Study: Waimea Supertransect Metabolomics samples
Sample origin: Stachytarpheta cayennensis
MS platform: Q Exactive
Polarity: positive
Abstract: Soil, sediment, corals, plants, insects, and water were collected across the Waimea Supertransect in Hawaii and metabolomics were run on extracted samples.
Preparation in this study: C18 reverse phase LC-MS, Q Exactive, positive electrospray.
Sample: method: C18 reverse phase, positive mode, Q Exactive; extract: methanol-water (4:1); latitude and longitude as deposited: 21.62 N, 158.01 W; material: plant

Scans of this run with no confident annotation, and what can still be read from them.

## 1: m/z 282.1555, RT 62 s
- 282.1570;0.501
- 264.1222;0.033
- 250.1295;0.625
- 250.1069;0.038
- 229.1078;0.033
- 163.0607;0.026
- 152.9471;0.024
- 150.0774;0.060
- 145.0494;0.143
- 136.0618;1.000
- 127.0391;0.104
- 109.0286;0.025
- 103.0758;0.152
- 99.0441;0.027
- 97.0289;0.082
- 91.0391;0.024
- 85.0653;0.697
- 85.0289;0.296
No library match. Formula candidates: C12H20N5O3+ (80% of fragment height). The first would be C12H19N5O3 as [M+H]+. Under C12H20N5O3+: assigned ions: 250.1295 C11H16N5O2+, 150.0774 C6H8N5+, 136.0618 C5H6N5+, 127.0391 C6H7O3+, 103.0758 C5H11O2+, 97.0289 C5H5O2+, 85.0653 C5H9O+, 85.0289 C4H5O2+. Precursor loses CH4O to 250.1295.

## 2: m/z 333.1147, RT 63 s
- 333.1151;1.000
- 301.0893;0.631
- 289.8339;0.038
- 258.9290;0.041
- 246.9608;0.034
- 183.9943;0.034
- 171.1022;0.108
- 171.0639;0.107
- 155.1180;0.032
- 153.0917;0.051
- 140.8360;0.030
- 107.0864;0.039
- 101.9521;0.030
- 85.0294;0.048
C12H22NaO9+; most likely C12H22O9 as [M+Na]+. No structure assigned. This scan alone may not settle the call. (p = 0.72).
Peak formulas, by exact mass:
- 333.1151 precursor
- 301.0893 C11H18NaO8+ (CH4O lost)
- 171.1022 C9H15O3+
- 171.0639 C6H12NaO4+
- 153.0917 C9H13O2+
- 107.0864 C8H11+
- 85.0294 C4H5O2+

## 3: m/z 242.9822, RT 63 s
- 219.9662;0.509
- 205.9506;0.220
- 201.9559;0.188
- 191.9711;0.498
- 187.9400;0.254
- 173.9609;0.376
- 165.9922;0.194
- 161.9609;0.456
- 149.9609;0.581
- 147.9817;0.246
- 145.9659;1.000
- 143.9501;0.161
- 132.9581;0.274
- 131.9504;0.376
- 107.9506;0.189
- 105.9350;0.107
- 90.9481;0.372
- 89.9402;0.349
Reads as inorganic or metal-containing ion. (p = 0.80)

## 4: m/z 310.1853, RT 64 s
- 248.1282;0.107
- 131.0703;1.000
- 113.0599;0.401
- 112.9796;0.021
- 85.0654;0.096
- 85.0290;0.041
Ion formula probably C12H25N5NaO3+. Another ion of the same compound would help confirm this. (p = 0.62).
Peak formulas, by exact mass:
- 131.0703 C6H11O3+
- 113.0599 C6H9O2+
- 85.0654 C5H9O+
- 85.0290 C4H5O2+

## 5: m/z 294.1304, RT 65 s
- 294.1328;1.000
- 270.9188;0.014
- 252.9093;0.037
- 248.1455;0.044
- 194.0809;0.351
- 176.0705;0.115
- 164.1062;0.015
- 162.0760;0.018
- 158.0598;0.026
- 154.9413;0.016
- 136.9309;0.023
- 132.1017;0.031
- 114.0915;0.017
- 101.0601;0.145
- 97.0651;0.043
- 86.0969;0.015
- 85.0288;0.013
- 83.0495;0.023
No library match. No formula scored well. Small ions: 162.0760 C6H12NO4+, 132.1017 C6H14NO2+, 101.0601 C5H9O2+, 97.0651 C6H9O+, 83.0495 C5H7O+.

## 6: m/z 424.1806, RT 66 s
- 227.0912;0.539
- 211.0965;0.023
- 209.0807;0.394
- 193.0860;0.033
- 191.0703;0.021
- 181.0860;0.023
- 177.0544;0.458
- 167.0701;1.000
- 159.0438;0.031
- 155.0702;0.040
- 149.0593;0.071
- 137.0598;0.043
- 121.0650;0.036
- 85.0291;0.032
Tentatively COc1cc(C(O)C(CO)OC2OC(CO)C(O)C(O)C2O)cc(OC)c1O or a related isomer (C17H26O11, [M+NH4]+). (p = 0.51).
Peak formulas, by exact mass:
- 227.0912 C11H15O5+
- 209.0807 C11H13O4+
- 177.0544 C10H9O3+
- 167.0701 C9H11O3+
- 149.0593 C9H9O2+
- 137.0598 C8H9O2+
Possible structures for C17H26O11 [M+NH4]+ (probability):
- COc1cc(C(O)C(O)CO)cc(OC)c1OC1OC(CO)C(O)C(O)C1O 0.15
- COc1cc(C(O)C(CO)OC2OC(CO)C(O)C(O)C2O)cc(OC)c1O 0.13
- COc1cc(C(OC2OC(CO)C(O)C(O)C2O)C(O)CO)cc(OC)c1O 0.12
- COc1cc(C(O)C(O)COC2OC(CO)C(O)C(O)C2O)cc(OC)c1O 0.03
- something else 0.57

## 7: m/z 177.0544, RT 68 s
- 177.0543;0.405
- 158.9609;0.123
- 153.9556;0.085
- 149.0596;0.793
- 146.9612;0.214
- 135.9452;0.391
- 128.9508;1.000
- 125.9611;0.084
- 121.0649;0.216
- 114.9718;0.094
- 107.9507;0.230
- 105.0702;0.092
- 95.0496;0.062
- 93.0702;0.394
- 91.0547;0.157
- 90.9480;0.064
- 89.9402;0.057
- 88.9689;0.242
Ion formula probably C10H9O3+. Some main peaks are unassigned, so the spectrum may be mixed.

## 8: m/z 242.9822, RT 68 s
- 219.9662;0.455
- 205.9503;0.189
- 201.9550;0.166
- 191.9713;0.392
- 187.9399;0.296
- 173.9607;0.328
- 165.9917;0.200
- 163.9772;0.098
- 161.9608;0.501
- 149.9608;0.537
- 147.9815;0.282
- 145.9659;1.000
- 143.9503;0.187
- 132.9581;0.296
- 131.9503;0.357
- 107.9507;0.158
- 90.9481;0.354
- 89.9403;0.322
Reads as inorganic or metal-containing ion. (p = 0.80)

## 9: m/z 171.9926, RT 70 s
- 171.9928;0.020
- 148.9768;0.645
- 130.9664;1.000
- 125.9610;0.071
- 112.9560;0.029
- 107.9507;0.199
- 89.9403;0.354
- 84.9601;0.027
Reads as inorganic or metal-containing ion. (p = 0.80)

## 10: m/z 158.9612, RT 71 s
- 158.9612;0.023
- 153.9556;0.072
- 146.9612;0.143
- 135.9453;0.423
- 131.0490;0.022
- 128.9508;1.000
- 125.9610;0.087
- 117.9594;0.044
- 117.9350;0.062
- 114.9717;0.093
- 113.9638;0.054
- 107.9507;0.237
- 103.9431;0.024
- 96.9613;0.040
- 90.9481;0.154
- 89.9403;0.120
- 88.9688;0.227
Reads as inorganic or metal-containing ion. (p = 0.80)

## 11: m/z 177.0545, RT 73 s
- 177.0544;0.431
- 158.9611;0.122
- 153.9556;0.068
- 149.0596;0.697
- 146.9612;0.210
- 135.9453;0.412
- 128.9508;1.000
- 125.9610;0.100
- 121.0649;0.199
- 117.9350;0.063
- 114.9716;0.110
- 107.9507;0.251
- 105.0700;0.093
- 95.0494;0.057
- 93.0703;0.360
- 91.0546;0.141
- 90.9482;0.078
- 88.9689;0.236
Ion formula probably C10H9O3+. Some main peaks are unassigned, so the spectrum may be mixed.

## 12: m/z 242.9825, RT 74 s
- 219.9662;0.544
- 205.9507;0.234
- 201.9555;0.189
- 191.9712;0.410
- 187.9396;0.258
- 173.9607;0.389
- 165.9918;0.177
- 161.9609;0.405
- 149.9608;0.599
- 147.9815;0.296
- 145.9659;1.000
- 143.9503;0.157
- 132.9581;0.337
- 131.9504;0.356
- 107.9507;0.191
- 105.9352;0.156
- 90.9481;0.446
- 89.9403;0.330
Reads as inorganic or metal-containing ion. (p = 0.80)

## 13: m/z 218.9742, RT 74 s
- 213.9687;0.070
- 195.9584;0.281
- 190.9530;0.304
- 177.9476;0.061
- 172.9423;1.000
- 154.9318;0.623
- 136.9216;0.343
Reads as inorganic or metal-containing ion. (p = 0.80)

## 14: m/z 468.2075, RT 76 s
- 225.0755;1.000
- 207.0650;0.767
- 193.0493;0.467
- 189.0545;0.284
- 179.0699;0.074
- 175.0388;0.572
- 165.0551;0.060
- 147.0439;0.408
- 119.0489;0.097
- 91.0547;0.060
C19H34NO12+; most likely C19H30O12 as [M+NH4]+. No structure assigned. Class: Prenol lipids. (p = 0.87).
Peak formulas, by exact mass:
- 225.0755 C11H13O5+
- 207.0650 C11H11O4+
- 193.0493 C10H9O4+
- 189.0545 C11H9O3+
- 179.0699 C10H11O3+
- 175.0388 C10H7O3+
- 165.0551 C9H9O3+
- 147.0439 C9H7O2+
- 119.0489 C8H7O+
- 91.0547 C7H7+

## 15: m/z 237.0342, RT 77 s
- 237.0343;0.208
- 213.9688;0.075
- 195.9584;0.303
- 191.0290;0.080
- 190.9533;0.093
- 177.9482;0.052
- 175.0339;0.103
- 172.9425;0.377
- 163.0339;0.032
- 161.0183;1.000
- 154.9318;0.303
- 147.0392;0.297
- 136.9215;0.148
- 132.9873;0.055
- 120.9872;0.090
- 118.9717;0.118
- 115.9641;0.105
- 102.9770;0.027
Reads as inorganic or metal-containing ion. (p = 0.80)

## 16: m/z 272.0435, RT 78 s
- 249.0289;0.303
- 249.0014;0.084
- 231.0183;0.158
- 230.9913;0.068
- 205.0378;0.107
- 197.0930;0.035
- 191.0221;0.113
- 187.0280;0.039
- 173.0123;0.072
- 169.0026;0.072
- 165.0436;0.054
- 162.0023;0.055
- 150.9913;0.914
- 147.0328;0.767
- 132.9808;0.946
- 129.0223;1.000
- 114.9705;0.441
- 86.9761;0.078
Reads as calcium adduct ion (CaC9H14NO6+). (p = 0.72)

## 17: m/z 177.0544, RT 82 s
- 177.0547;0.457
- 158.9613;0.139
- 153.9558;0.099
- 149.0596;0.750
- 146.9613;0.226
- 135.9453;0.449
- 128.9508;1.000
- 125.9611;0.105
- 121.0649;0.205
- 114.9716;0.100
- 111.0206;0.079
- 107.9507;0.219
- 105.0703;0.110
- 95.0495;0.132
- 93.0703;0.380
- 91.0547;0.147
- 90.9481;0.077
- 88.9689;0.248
Ion formula probably C10H9O3+. Some main peaks are unassigned, so the spectrum may be mixed.

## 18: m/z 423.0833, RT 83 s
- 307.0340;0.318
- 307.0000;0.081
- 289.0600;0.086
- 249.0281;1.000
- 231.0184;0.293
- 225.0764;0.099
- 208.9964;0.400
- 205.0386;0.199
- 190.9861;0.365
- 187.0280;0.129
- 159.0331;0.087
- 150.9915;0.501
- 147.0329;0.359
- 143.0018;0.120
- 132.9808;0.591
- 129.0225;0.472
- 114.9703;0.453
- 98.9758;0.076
Reads as calcium adduct ion (CaC14H23O12+). (p = 0.91)

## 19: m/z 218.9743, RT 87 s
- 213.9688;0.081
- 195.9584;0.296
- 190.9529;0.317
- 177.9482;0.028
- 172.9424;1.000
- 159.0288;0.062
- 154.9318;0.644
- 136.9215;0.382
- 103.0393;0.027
Reads as inorganic or metal-containing ion. (p = 0.80)

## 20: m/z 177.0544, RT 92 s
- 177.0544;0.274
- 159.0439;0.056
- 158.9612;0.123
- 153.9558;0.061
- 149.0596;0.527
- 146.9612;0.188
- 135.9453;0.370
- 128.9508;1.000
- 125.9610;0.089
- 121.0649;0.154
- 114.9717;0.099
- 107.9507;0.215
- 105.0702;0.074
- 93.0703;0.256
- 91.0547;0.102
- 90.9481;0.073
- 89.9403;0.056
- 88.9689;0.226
Ion formula probably C10H9O3+. Some main peaks are unassigned, so the spectrum may be mixed.

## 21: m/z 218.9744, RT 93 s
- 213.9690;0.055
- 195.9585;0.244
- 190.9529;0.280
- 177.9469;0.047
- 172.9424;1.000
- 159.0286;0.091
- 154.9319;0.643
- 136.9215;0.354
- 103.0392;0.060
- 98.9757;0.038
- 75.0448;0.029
Reads as inorganic or metal-containing ion. (p = 0.80)

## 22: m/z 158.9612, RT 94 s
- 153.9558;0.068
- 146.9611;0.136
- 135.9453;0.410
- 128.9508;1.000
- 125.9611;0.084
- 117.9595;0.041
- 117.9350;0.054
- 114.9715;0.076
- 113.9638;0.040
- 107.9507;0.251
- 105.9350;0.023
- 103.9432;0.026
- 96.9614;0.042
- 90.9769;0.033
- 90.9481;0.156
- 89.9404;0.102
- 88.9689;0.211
Reads as inorganic or metal-containing ion. (p = 0.80)

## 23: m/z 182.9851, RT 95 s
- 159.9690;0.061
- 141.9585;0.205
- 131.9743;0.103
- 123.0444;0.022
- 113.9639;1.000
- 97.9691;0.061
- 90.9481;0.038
Reads as inorganic or metal-containing ion. (p = 0.80)

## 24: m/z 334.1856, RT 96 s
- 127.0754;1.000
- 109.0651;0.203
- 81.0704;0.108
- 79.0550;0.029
Ion formula probably C15H28NO7+. (p = 0.85).
Peak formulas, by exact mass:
- 127.0754 C7H11O2+
- 109.0651 C7H9O+
- 81.0704 C6H9+

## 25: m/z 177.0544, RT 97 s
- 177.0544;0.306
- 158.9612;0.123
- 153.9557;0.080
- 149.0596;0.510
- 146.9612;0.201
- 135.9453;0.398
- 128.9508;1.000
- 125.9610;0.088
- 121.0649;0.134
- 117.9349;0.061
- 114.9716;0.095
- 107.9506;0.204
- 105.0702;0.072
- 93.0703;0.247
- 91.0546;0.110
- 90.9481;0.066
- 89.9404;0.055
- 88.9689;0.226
Ion formula probably C10H9O3+. Some main peaks are unassigned, so the spectrum may be mixed.
